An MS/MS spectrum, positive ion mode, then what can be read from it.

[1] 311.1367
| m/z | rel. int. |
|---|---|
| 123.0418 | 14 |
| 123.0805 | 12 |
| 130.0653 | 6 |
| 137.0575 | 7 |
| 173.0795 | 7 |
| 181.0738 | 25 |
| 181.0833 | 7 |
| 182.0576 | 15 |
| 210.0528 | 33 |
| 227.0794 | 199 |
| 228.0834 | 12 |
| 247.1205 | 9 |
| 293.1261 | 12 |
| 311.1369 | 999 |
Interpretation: Likely formula C16H20N2O3 ([M+Na]+, ion C16H20N2NaO3+). RT = 4.4 min.
Fragment ions: 123.0418 C5H8NaO2+ | 123.0805 C8H11O+ | 181.0738 C10H10N2Na+ | 182.0576 C10H9NNaO+ | 210.0528 C11H9NNaO2+ | 227.0794 C11H12N2NaO2+ (C5H8O lost) | 247.1205 C15H16N2Na+ (CH2O2 + H2O lost) | 293.1261 C16H18N2NaO2+ (H2O lost) | 311.1369 C16H20N2NaO3+ precursor

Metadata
Organism: Streptomyces sp.
Mass spectrometer: Q Exactive
Preparation in this study: Strains grown 14 days at 28 C on solid ISP-2 in 96-deep-well plates, extracted with methanol by sonication, dried, redissolved in 50% methanol. Kinetex C18 UHPLC, Q Exactive, positive mode DDA.
Study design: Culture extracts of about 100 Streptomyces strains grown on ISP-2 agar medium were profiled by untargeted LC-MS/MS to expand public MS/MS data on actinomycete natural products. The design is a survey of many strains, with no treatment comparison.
Medium: ISP-2 agar
Method: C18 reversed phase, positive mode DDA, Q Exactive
Extract: methanol
Time: 14 days
Material: culture extract
Dataset: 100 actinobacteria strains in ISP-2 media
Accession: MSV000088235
